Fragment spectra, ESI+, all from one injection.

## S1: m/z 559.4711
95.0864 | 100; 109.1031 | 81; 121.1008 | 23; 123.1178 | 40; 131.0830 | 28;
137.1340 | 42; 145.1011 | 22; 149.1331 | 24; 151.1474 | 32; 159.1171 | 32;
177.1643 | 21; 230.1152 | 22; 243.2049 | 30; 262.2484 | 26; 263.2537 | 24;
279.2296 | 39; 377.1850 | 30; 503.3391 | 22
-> Best ion formula, uncertain: C36H63O4+. It comes off at 8.9 min.

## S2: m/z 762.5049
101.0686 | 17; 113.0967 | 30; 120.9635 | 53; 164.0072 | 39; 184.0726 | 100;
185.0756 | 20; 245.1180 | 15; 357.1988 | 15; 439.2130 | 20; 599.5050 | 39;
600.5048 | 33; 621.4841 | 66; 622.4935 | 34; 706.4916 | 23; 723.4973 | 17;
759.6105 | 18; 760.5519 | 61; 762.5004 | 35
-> Best ion formula, uncertain: C41H74NNaO8P+. Another ion of the same compound would help confirm this. Estimated probability 0.86. It comes off at 10.9 min.
Fragment ions: 113.0967 C7H13O+; 164.0072 C2H8NNaO4P+; 245.1180 C15H17O3+; 599.5050 C39H67O4+; 762.5004 precursor

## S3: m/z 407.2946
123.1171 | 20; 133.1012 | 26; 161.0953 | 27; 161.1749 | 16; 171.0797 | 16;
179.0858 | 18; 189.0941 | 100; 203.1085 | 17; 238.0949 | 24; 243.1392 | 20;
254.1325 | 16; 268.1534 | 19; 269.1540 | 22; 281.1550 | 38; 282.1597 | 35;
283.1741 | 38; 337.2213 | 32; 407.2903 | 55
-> Fragments with one fitting formula: 161.1749 C7H21N4+, 133.1012 C10H13+, 123.1171 C9H15+. No confident formula. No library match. It comes off at 8.2 min.

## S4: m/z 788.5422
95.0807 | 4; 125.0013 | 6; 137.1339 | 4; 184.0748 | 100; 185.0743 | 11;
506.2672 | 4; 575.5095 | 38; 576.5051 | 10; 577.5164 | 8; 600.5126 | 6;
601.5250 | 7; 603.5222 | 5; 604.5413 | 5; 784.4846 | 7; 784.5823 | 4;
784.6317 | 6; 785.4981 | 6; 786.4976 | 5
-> Ion C42H79NO10P+, likely [M+H]+ of C42H78NO10P; structure open. Class: Glycerophospholipids. Estimated probability 0.99. It comes off at 12.2 min.
Fragment ions: 184.0748 C12H10NO+; 600.5126 C35H71NO4P+; 604.5413 C35H75NO4P+

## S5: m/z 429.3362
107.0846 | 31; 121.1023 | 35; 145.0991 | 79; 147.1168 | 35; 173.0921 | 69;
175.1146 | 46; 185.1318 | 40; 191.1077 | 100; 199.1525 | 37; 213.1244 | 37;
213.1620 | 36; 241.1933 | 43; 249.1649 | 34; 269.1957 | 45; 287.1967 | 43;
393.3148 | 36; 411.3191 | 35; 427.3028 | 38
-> The ion is C28H45O3+. Much of the strong signal is not assigned to this ion. It comes off at 7.5 min.

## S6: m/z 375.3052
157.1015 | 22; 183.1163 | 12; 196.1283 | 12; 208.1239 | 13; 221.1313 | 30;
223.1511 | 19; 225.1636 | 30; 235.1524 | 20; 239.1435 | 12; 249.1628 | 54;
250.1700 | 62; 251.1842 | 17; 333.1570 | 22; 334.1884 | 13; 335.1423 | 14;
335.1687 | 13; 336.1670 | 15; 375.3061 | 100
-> Fragments with one fitting formula: 157.1015 C12H13+. Ranked ion formulas (unconfirmed): C28H39+ 0.40. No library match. It comes off at 7.4 min.

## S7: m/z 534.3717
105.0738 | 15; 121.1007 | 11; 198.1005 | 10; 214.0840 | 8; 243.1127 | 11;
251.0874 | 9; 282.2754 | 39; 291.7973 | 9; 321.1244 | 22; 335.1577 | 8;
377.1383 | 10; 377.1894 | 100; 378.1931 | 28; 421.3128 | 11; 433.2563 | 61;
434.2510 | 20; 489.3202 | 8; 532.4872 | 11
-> Fragments with one fitting formula: 121.1007 C9H13+. No confident formula. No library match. It comes off at 8.6 min.

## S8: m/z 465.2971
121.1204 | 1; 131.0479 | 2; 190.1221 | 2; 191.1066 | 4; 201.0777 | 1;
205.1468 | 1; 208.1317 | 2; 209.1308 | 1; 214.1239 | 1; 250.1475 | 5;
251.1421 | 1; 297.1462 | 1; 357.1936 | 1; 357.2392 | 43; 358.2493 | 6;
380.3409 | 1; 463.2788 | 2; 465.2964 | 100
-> Best ion formula, uncertain: C28H42NaO4+. Estimated probability 0.68. It comes off at 7.9 min.
Fragment ions: 191.1066 C12H15O2+; 465.2964 precursor

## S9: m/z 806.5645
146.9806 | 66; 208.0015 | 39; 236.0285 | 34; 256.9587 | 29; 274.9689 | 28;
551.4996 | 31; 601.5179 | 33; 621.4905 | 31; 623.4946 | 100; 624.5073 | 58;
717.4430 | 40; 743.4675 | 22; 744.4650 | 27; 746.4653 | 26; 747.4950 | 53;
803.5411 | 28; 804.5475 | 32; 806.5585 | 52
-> Losses from the precursor: C3H9N to 747.4950. No confident formula. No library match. It comes off at 12.3 min.

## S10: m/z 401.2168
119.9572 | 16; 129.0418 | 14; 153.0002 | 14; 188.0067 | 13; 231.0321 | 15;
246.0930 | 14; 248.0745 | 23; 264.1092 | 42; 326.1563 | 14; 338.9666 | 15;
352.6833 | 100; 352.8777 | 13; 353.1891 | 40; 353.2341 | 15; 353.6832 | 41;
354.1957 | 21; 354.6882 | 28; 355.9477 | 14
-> No confident formula. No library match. It comes off at 10.4 min.

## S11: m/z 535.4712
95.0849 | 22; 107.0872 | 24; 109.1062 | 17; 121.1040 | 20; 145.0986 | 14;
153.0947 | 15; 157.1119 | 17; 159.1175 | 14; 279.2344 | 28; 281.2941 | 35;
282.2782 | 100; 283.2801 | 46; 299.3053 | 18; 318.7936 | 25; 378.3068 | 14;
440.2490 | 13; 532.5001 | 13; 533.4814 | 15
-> Fragments with one fitting formula: 159.1175 C12H15+. No confident formula. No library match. It comes off at 9.2 min.

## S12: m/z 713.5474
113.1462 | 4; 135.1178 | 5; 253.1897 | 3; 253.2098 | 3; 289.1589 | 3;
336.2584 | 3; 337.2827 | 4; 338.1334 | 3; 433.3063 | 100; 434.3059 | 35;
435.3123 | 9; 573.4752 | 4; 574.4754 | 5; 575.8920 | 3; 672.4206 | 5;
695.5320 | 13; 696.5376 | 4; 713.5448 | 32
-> Best ion formula, uncertain: C46H74NaO4+. Class: Steroids and steroid derivatives. Estimated probability 0.63. It comes off at 10.2 min.
Candidates for C46H74O4 [M+Na]+, with the chance of each: CCCCCC=CCC=CCCCCCCCC(=O)OC1CCC2(C)C3CCC4(C)C(C(C)C=CC(C)C(C)C)CCC4C34C=CC2(C1)OO4: 0.30; Erinarol B, CCCCCC=CCC=CCCCCCCCC(=O)OC1C2=C3CCC(C(C)C=CC(C)C(C)C)C3(C)CCC2C2(C)CCC(O)CC23OC13: 0.06; CCCCCC=CCC=CCCCCCCCC(=O)OC1CCC2(C)C3CCC4(C)C(CCC4C(C)C=CC(C)C(C)C)C3=CC(=O)C2(O)C1 (in silico): 0.03; none of these: 0.61
Fragment ions: 135.1178 C10H15+; 695.5320 C46H72NaO3+; 713.5448 precursor

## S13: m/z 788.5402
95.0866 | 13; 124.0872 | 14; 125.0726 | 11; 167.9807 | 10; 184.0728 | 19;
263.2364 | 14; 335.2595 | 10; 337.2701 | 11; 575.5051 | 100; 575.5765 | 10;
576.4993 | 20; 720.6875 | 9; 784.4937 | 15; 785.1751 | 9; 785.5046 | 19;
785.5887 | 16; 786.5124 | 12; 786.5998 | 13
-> Ion C42H79NO10P+, likely [M+H]+ of C42H78NO10P; structure open. Class: Glycerophospholipids. Estimated probability 0.75. It comes off at 10.5 min.
Fragment ions: 95.0866 C7H11+; 184.0728 C5H15NO4P+; 263.2364 C18H31O+; 337.2701 C21H37O3+; 575.5765 C39H75O2+; 576.4993 C36H66NO4+

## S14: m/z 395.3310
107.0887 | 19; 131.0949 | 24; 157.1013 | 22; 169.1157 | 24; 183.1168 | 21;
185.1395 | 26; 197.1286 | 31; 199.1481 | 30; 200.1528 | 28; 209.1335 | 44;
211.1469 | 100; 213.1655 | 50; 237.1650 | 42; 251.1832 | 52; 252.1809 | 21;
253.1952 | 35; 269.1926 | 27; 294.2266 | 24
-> Best ion formula, uncertain: C28H43O+. Much of the strong signal is not assigned to this ion. It comes off at 7.2 min.

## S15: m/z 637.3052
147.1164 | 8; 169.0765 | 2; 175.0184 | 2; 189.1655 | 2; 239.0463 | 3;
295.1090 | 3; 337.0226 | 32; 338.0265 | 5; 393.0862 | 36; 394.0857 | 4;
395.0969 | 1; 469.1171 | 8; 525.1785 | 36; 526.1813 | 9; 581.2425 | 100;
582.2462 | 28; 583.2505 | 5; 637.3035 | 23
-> Best ion formula, uncertain: C33H51O8P2+. Estimated probability 0.58. It comes off at 7.6 min.
Candidates for C33H50O8P2 [M+H]+, with the chance of each: CC(C)(C)c1ccc(OP2(=O)OCC3(CO2)COP(=O)(Oc2ccc(C(C)(C)C)cc2C(C)(C)C)OC3)c(C(C)(C)C)c1: 0.47; none of these: 0.53
Fragment ions: 147.1164 C11H15+; 393.0862 C15H23O8P2+; 469.1171 C21H27O8P2+; 525.1785 C25H35O8P2+; 581.2425 C29H43O8P2+; 637.3035 precursor

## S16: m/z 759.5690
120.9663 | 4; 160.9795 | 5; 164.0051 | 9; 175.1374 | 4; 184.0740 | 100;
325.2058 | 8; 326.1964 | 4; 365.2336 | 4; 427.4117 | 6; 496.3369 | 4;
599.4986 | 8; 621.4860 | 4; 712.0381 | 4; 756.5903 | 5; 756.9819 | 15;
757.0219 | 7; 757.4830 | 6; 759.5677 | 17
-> Probably PC 34:2, C42H80NO8P, as [M+H]+. The selected precursor is its M+1 isotope peak. Estimated probability 0.85. It comes off at 11.4 min.

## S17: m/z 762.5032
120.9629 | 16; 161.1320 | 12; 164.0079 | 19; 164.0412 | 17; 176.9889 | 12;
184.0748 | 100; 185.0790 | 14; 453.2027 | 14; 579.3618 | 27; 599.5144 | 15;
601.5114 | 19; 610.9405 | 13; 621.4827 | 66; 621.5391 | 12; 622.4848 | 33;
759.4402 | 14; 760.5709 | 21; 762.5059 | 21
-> Best ion formula, uncertain: C41H74NNaO8P+. Class: Glycerophospholipids. Estimated probability 0.75. It comes off at 11.9 min.
Fragment ions: 161.1320 C12H17+; 164.0079 C2H8NNaO4P+; 184.0748 C12H10NO+; 599.5144 C36H72O4P+; 621.4827 C39H66NaO4+; 762.5059 precursor

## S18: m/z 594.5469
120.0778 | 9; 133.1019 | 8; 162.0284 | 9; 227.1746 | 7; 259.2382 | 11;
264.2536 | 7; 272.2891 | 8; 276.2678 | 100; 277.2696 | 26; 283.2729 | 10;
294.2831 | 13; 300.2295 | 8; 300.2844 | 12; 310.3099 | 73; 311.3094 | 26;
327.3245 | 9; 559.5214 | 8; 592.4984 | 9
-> Best ion formula, uncertain: C37H72NO4+. Estimated probability 0.61. It comes off at 10.0 min.
Fragment ions: 133.1019 C10H13+; 276.2678 C19H34N+; 310.3099 C20H40NO+; 327.3245 C21H43O2+

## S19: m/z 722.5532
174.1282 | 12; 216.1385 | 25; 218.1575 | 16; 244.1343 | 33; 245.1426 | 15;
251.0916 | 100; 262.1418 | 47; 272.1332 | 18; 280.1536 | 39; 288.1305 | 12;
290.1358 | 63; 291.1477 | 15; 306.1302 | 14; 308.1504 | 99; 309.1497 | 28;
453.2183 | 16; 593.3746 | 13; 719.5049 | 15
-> Fragments with one fitting formula: 174.1282 C12H16N+. No confident formula. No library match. It comes off at 9.5 min.

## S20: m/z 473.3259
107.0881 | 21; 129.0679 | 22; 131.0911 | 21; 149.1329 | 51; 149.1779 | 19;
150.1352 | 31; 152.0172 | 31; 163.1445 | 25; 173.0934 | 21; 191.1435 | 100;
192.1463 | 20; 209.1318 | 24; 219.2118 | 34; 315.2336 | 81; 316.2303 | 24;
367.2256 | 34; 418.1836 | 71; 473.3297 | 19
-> Best ion formula, uncertain: C29H45O5+. Another ion of the same compound would help confirm this. Much of the strong signal is not assigned to this ion. It comes off at 8.0 min.

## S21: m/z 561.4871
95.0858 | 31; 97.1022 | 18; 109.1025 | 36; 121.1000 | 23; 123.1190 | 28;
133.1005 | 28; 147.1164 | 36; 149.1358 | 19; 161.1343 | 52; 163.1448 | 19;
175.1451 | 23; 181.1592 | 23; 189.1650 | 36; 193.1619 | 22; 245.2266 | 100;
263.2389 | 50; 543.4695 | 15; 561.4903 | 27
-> The ion is C36H65O4+. It comes off at 7.5 min.

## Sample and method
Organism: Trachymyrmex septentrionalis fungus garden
Instrument: maXis
Method: C18 UHPLC, maXis Q-TOF ESI
Material: fungus garden
Extract: DCM:MeOH 2:1
Study: 20180213 NSF FGA metadata MassIVE
Tags: Fungus-growing Ants, Trachymyrmex septentrionalis
Repository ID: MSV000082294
